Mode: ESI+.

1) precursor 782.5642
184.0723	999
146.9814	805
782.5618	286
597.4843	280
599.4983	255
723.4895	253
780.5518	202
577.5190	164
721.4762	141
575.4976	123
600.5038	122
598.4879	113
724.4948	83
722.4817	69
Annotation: Precursor loses C3H9N to 723.4895. Ion formula probably C42H82NNaO8P+. (p = 0.86). Retention time: 7.5 min.

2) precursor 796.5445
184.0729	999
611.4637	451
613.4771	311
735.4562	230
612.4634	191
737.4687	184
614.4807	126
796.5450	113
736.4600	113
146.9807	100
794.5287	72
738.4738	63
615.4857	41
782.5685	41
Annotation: Precursor loses C3H9N to 737.4687. Ion formula probably C42H80NNaO9P+. (p = 0.64). Retention time: 8.2 min.

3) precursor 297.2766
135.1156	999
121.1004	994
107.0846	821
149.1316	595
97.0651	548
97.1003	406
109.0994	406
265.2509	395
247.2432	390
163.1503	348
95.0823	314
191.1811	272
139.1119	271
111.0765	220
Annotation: Precursor loses CH4O to 265.2509. A weak lead: FA 18:1 methyl ester, C19H36O2, [M+H]+. (p = 0.55). Retention time: 8.4 min.

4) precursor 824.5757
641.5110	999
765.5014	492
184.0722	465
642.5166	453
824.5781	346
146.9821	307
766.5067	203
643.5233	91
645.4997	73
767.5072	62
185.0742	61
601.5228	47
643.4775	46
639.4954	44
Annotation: Precursor loses C3H9N to 765.5014. A weak lead: PC 36:2;O, C44H84NO9P, [M+Na]+. (p = 0.53). Retention time: 8.4 min.

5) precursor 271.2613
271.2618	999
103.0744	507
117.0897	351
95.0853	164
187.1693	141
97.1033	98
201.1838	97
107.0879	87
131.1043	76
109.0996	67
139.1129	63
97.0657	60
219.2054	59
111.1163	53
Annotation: Likely Methyl hexadecanoate, CCCCCCCCCCCCCCCC(=O)OC or a close isomer (C17H34O2, [M+H]+). A better scan would help confirm this. (p = 0.82). Retention time: 8.3 min.
Possible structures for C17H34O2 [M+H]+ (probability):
- Methyl hexadecanoate, CCCCCCCCCCCCCCCC(=O)OC 35%
- not listed 65%

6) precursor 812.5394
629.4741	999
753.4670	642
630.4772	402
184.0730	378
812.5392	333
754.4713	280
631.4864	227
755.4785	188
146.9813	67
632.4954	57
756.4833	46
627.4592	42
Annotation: Precursor loses C3H9N to 753.4670. A weak lead: PC 34:2;O2, C42H80NO10P, [M+Na]+. (p = 0.61). Retention time: 7.6 min.

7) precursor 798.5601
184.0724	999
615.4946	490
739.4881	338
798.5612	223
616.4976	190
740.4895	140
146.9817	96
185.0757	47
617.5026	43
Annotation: Precursor loses C3H9N to 739.4881. Ion C44H81NO9P+, likely [M+H]+ of C44H80NO9P; structure open. A better scan would help confirm this. (p = 0.77). Retention time: 8.3 min.

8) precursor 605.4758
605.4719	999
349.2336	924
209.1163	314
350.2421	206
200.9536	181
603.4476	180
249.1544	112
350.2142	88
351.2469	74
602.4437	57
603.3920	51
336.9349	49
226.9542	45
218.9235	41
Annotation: Ion formula probably C37H65O6+. (p = 0.50). Retention time: 8.9 min.

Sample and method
Source given for the study: animalia
Acquired on: maXis
Preparation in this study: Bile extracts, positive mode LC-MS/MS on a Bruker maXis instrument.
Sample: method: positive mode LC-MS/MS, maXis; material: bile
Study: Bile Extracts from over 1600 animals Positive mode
